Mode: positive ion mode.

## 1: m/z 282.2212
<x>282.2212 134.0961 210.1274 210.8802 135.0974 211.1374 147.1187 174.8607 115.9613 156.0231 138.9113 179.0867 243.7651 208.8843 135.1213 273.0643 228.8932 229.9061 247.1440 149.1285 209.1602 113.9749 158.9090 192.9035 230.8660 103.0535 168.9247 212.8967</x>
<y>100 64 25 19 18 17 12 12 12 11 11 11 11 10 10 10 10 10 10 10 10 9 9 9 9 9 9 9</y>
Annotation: Tentative composition C20H28N+. RT 9.2 min.

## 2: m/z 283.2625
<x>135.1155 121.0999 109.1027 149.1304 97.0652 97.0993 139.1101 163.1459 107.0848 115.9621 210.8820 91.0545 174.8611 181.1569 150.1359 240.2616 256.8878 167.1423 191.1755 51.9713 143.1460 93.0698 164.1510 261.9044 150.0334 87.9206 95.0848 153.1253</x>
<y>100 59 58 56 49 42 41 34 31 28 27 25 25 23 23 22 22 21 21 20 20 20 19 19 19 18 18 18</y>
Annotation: The ion is C18H35O2+. Much of the strong signal is not assigned to this ion. RT 9.3 min.

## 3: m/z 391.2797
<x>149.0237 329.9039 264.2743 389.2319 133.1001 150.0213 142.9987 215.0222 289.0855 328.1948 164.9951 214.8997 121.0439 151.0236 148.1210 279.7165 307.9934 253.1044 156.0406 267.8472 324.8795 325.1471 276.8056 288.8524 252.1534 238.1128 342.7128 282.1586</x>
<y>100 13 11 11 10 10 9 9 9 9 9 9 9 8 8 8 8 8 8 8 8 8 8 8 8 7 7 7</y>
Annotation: The ion is C24H39O4+. This scan alone may not settle the call. RT 11.2 min.
Fragment ions: m/z 133.1001 C10H13+; m/z 149.0237 C8H5O3+

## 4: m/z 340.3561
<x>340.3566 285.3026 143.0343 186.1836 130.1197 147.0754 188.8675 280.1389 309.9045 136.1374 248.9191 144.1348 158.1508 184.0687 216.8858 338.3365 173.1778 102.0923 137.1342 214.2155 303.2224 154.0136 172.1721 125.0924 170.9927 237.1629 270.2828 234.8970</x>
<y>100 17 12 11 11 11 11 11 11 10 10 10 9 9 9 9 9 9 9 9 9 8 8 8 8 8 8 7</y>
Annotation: Tentative composition C22H46NO+. RT 11.4 min.

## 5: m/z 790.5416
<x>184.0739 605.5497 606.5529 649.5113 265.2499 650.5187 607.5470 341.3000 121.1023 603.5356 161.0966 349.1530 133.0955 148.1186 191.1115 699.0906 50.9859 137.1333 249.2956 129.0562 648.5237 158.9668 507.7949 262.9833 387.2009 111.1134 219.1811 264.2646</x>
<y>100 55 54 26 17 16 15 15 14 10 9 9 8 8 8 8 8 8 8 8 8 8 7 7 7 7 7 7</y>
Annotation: Tentative composition C45H77NO8P+. Class: Glycerophospholipids. This scan alone may not settle the call. RT 11.9 min.
Fragment ions: m/z 158.9668 CH4O7P+; m/z 161.0966 C11H13O+; m/z 265.2499 C18H33O+; m/z 349.1530 C19H26O4P+; m/z 605.5497 C39H73O4+; m/z 607.5470 C42H71O2+; m/z 650.5187 C39H73NO4P+

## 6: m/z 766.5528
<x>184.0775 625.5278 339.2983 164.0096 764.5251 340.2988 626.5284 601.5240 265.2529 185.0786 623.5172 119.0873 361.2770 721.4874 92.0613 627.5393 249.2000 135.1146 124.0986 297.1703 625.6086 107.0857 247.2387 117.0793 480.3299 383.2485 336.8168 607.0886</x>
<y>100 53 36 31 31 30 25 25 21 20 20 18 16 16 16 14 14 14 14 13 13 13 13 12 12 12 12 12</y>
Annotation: Tentative composition C40H81NO10P+. This scan alone may not settle the call. RT 12.1 min.

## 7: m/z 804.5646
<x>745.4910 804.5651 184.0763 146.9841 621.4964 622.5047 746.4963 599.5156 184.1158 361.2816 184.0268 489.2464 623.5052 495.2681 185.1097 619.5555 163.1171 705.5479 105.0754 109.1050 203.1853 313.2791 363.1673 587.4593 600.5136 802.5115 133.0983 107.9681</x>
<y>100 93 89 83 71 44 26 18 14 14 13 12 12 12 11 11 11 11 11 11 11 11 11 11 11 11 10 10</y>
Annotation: Losses from the precursor: C3H9N to 745.4910. Formula: undetermined. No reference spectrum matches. RT 12.1 min.

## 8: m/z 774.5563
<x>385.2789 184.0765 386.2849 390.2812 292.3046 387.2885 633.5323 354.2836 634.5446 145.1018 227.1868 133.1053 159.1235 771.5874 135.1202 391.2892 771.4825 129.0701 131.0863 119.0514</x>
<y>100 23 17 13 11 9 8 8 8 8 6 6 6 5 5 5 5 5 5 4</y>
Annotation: Tentative composition C42H81NO9P+. This scan alone may not settle the call. RT 12.2 min.
Fragment ions: m/z 129.0701 C10H9+; m/z 145.1018 C11H13+; m/z 387.2885 C25H39O3+; m/z 390.2812 C20H40NO6+; m/z 633.5323 C40H74O3P+

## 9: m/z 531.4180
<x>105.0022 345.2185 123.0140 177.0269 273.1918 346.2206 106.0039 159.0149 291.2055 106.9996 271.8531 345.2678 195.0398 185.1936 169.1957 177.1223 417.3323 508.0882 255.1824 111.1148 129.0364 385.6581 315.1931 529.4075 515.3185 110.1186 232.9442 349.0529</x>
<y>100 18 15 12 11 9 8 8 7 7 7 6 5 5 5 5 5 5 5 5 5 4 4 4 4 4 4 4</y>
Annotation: Tentative composition C32H60KO3+. Another ion of the same compound would help confirm this. Much of the strong signal is not assigned to this ion. RT 12.3 min.

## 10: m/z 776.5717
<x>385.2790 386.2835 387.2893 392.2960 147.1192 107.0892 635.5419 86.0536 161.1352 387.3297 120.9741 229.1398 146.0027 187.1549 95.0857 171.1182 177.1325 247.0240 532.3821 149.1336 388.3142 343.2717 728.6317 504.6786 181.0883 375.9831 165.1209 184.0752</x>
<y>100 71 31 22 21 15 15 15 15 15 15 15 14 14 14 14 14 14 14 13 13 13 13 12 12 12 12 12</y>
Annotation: Low-mass fragments fit 95.0857 C7H11+. Formula: undetermined. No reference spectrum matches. RT 12.6 min.

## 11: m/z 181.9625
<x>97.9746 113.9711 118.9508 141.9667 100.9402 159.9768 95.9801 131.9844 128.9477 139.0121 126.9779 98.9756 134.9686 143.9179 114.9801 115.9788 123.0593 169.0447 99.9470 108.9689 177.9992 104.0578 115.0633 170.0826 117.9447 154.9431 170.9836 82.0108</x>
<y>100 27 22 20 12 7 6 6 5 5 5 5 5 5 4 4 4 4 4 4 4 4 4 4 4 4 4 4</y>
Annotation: Reads as inorganic or metal-containing ion. This scan alone may not settle the call. RT 17.0 min.

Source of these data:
Source: Homo sapiens
MS platform: maXis
Method: organic extract, maXis
Material: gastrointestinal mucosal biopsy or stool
Project: Human dataset
